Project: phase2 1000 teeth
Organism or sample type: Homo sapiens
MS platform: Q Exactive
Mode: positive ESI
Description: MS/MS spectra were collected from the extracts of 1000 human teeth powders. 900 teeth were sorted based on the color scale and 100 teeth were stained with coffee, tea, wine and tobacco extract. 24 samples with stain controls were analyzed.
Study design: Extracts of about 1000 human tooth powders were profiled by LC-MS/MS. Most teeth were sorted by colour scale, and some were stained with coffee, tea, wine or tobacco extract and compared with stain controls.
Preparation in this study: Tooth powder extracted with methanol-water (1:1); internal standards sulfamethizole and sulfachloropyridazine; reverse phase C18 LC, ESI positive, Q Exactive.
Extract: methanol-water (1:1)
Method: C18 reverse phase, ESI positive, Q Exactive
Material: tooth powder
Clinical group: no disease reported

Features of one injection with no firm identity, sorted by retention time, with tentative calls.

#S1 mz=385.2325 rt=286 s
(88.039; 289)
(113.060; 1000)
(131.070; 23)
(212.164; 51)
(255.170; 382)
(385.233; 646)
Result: [M+H]+ of C19H32N2O6; a weak lead is C=C(C)C(=O)OCCOC(=O)NC1CC(C)(C)CC(C)(CNC(=O)OC)C1 or something close to it. Class: Carboxylic acids and derivatives.
Structure candidates for C19H32N2O6 [M+H]+, most likely first: C=C(C)C(=O)OCCOC(=O)NC1CC(C)(C)CC(C)(CNC(=O)OC)C1, p=0.41; C=C(C)C(=O)OCCOC(=O)NCC1(C)CC(NC(=O)OC)CC(C)(C)C1 (in silico), p=0.08; something else, p=0.51
Peaks: 385.233 C19H33N2O6+ (precursor); 255.170 C13H23N2O3+; 212.164 C12H22NO2+; 113.060 C6H9O2+; 88.039 C3H6NO2+

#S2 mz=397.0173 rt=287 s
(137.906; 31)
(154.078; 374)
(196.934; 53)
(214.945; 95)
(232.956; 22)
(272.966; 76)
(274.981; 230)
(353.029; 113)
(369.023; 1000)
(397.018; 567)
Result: Precursor loses CO to 369.023, CO2 to 353.029. Candidate ion formulas, none certain: C17H15Cl2N2O3S+ 0.12.

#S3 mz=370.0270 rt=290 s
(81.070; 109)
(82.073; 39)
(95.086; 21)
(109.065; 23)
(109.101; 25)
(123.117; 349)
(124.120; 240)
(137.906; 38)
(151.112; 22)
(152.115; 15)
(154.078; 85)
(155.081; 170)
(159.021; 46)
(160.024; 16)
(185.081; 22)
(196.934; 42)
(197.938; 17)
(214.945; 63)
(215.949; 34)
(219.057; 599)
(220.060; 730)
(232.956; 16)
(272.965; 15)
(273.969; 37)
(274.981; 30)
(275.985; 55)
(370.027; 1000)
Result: Reads as inorganic or metal-containing ion. A better scan would help confirm this.

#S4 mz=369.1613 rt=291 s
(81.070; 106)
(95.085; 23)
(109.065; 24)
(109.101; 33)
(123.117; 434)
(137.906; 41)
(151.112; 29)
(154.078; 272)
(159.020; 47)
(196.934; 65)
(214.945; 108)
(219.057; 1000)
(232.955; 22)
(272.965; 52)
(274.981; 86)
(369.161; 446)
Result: Candidate ion formulas, none certain: C23H26ClO2+ 0.70. Assuming C23H26ClO2+: fragment formulas: 219.057 C13H12ClO+, 159.020 C7H8ClO2+, 123.117 C9H15+, 81.070 C6H9+.

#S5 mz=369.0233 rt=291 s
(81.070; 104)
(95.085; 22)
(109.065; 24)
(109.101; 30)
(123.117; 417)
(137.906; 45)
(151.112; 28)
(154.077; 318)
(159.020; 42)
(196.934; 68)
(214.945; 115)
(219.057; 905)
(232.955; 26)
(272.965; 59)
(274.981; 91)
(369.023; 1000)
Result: Reads as inorganic or metal-containing ion. A better scan would help confirm this.

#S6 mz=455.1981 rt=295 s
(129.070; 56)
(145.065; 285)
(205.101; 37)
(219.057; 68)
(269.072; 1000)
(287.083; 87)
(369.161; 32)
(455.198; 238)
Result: Small ions: 129.070 C10H9+. Candidate ion formulas, none certain: C26H32O5P+ 0.39.

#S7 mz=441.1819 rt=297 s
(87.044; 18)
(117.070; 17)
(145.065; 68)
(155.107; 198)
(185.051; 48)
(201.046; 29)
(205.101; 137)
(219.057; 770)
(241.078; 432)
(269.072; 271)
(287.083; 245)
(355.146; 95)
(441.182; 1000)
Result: Candidate ion formulas, none certain: C24H26FN2O5+ 0.54; C17H34N2O7PS+ 0.10. The first would be C24H25FN2O5 as [M+H]+. Assuming C24H26FN2O5+: main product ions: 355.146 C20H20FN2O3+, 287.083 C15H12FN2O3+, 269.072 C15H10FN2O2+, 241.078 C14H10FN2O+, 219.057 C11H8FN2O2+, 205.101 C16H13+, 185.051 C11H6FN2+, 155.107 C9H15O2+, 145.065 C10H9O+.

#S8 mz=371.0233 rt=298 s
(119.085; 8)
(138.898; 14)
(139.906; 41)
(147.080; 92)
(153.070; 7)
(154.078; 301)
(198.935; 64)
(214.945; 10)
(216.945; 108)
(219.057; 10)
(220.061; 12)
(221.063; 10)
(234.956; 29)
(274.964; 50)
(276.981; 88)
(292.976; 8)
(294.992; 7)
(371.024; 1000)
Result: Reads as inorganic or metal-containing ion.

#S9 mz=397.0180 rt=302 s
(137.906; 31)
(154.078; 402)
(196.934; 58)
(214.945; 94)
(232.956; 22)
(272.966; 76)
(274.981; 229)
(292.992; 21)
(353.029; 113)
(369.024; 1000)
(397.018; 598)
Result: Precursor loses CO to 369.024, CO2 to 353.029. Candidate ion formulas, none certain: C19H14BrN2O3+ 0.35.

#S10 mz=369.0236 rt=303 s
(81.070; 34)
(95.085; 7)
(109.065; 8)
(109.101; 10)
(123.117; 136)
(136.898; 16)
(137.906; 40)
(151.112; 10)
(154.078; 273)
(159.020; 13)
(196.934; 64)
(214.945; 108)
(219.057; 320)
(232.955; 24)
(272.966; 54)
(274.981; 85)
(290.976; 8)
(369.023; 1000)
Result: Reads as inorganic or metal-containing ion. A better scan would help confirm this.

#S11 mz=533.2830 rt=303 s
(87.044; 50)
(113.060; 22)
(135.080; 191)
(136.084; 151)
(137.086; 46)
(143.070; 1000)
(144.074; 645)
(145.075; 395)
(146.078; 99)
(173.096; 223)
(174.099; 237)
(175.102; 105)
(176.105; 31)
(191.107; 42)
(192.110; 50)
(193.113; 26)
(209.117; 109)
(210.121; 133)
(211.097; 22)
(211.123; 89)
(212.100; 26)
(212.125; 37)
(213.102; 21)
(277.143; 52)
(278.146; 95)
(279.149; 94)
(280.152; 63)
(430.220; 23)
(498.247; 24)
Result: Small ions: 143.070 C7H11O3+, 135.080 C9H11O+.

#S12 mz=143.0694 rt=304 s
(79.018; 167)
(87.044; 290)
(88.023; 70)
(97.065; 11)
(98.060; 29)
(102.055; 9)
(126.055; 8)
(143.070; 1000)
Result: C7H11O3+; most likely C7H10O3 as [M+H]+. No structure assigned.
Structure candidates for C7H10O3 [M+H]+, most likely first: Glycidyl methacrylate, C=C(C)C(=O)OCC1CO1, p=0.25; C#CCOC(=O)CC(C)O (in silico), p=0.13; something else, p=0.62
Peaks: 143.070 C7H11O3+ (precursor); 87.044 C4H7O2+; 79.018 C5H3O+

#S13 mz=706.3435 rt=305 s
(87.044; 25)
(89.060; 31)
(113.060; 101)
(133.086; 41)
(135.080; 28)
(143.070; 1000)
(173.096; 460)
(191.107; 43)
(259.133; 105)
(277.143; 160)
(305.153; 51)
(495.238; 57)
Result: C36H52NO13+; most likely C36H48O13 as [M+NH4]+. No structure assigned. Class: Benzene and substituted derivatives. Another ion of the same compound would help confirm this.
Peaks: 495.238 C29H35O7+; 305.153 C21H21O2+; 277.143 C16H21O4+; 259.133 C16H19O3+; 191.107 C12H15O2+; 173.096 C12H13O+; 143.070 C7H11O3+; 133.086 C6H13O3+; 113.060 C6H9O2+

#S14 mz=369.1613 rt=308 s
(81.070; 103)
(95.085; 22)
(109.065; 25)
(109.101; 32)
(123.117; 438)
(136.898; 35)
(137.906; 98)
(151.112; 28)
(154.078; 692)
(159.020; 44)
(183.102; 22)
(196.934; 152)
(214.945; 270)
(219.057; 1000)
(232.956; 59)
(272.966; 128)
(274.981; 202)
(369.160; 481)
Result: Small ions: 123.117 C9H15+, 81.070 C6H9+. Candidate ion formulas, none certain: C23H26ClO2+ 0.46.

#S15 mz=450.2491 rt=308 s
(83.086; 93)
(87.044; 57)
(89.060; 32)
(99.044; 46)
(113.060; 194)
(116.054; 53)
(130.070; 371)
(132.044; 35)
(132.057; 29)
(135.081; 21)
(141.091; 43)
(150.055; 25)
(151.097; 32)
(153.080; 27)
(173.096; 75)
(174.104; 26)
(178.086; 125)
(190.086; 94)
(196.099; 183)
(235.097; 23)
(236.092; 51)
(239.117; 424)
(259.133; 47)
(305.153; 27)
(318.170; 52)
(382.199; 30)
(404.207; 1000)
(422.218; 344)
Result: Precursor loses C2H4 to 422.218, C2H6O to 404.207. Small ions: 113.060 C6H9O2+, 87.044 C4H7O2+, 83.086 C6H11+.

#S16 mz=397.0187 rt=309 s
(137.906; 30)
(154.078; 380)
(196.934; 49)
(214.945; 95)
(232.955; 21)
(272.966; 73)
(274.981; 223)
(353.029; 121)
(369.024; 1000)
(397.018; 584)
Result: Precursor loses CO to 369.024, CO2 to 353.029. Candidate ion formulas, none certain: C16H15BrFN2O4+ 0.09.
